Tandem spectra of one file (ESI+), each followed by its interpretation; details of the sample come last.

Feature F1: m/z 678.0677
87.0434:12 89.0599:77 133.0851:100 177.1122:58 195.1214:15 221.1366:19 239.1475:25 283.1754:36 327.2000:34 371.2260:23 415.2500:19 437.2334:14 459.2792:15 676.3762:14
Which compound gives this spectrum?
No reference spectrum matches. Formula: undetermined. Small ions: 89.0599 C4H9O2+, 87.0434 C4H7O2+. Commonly read as 89.0599 (polyethylene glycol unit), though other structures fit. tR 218 s.

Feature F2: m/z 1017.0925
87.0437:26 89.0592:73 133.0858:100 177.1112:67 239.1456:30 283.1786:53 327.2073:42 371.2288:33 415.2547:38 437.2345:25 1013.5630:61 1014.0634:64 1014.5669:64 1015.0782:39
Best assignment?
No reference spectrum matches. Formula: undetermined. Small ions: 89.0592 C4H9O2+, 87.0437 C4H7O2+. Commonly read as 89.0592 (polyethylene glycol unit), though other structures fit. tR 218 s.

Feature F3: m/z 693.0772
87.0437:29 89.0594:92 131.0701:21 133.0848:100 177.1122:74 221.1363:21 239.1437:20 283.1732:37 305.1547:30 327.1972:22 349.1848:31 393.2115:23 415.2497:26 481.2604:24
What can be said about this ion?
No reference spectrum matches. Formula: undetermined. Small ions: 89.0594 C4H9O2+, 87.0437 C4H7O2+. Commonly read as 89.0594 (polyethylene glycol unit), though other structures fit. tR 219 s.

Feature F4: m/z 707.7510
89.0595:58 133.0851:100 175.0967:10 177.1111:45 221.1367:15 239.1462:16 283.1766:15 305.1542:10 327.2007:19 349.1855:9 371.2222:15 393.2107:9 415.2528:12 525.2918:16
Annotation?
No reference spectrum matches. Formula: undetermined. Small ions: 89.0595 C4H9O2+. Commonly read as 89.0595 (polyethylene glycol unit), though other structures fit. tR 220 s.

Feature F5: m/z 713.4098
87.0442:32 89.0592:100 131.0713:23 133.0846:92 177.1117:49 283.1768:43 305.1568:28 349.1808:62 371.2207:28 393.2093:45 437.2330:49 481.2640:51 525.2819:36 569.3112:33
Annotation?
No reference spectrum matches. Formula: undetermined. Small ions: 89.0592 C4H9O2+, 87.0442 C4H7O2+. Commonly read as 89.0592 (polyethylene glycol unit), though other structures fit. tR 220 s.

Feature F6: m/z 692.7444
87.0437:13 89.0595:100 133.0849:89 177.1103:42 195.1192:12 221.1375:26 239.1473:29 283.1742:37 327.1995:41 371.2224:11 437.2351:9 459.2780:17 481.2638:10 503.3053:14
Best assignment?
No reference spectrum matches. Formula: undetermined. Small ions: 89.0595 C4H9O2+, 87.0437 C4H7O2+. Commonly read as 89.0595 (polyethylene glycol unit), though other structures fit. tR 220 s.

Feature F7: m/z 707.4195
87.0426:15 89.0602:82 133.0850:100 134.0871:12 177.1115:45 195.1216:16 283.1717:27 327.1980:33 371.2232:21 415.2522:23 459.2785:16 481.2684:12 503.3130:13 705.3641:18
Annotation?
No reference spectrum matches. Formula: undetermined. Small ions: 89.0602 C4H9O2+, 87.0426 C4H7O2+. Commonly read as 89.0602 (polyethylene glycol unit), though other structures fit. tR 221 s.

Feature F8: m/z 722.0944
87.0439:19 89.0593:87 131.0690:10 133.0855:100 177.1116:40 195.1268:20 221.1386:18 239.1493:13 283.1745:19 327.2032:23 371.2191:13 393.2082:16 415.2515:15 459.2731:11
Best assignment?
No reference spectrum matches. Formula: undetermined. Small ions: 89.0593 C4H9O2+, 87.0439 C4H7O2+. Commonly read as 89.0593 (polyethylene glycol unit), though other structures fit. tR 222 s.

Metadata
Species: Homo sapiens
MS platform: maXis
Study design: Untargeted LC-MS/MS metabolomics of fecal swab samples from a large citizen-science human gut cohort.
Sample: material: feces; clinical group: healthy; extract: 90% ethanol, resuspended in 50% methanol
Data set: AmericanGut3K dataset
